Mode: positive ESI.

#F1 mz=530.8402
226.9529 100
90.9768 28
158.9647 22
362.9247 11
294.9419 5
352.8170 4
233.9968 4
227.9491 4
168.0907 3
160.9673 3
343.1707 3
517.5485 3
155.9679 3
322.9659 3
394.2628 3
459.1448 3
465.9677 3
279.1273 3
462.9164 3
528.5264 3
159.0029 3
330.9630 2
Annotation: Likely inorganic or metal-containing ion. (p = 0.80). Elutes at 10.1 min.

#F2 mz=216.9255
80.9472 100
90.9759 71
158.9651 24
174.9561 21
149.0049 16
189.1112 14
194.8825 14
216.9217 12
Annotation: Likely salt cluster ion: C2O2ClF3Na3+. A better scan would help confirm this. (p = 0.94). Elutes at 10.1 min.

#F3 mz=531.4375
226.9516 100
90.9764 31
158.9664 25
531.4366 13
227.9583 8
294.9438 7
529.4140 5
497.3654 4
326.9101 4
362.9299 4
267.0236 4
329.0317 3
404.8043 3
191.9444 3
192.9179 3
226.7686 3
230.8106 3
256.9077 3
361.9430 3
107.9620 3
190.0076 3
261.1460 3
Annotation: Ion formula probably C32H60NaO4+. Another ion of the same compound would help confirm this. Some main peaks are unassigned, so the spectrum may be mixed. Elutes at 10.1 min.

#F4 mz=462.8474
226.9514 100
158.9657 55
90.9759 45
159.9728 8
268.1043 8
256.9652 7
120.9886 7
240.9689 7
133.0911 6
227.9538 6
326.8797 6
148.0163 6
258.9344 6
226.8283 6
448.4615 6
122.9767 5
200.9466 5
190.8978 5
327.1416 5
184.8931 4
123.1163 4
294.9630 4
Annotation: Likely inorganic or metal-containing ion. (p = 0.80). Elutes at 10.1 min.

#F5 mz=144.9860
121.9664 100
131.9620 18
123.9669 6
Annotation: Ion formula probably C5H2N2NaS+. Some main peaks are unassigned, so the spectrum may be mixed. Elutes at 10.1 min.

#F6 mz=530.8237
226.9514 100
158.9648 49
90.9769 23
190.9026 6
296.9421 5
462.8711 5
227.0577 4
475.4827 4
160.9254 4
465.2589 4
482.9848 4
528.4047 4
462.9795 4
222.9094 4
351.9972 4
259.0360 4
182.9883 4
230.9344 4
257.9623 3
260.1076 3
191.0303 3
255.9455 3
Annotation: Likely inorganic or metal-containing ion. (p = 0.80). Elutes at 10.1 min.

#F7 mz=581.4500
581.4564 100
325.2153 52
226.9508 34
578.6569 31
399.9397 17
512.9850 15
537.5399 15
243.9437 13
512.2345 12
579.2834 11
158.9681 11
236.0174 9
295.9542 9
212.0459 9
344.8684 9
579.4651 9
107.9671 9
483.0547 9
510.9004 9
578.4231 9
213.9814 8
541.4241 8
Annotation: Ion formula probably C36H62NaO4+. A better scan would help confirm this. Elutes at 10.2 min.

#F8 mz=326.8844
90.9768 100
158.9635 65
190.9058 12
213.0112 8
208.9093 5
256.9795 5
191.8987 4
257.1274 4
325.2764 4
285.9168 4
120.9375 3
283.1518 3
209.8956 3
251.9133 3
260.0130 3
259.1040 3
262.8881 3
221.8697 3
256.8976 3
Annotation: Likely inorganic or metal-containing ion. A better scan would help confirm this. (p = 0.75). Elutes at 10.1 min.

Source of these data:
Species: Homo sapiens
MS platform: impact
Clinical group: healthy
Time: day 0
Extract: ethanol-water (9:1)
Method: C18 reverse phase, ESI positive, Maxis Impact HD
Material: feces
Data set: Malawi Legume Study
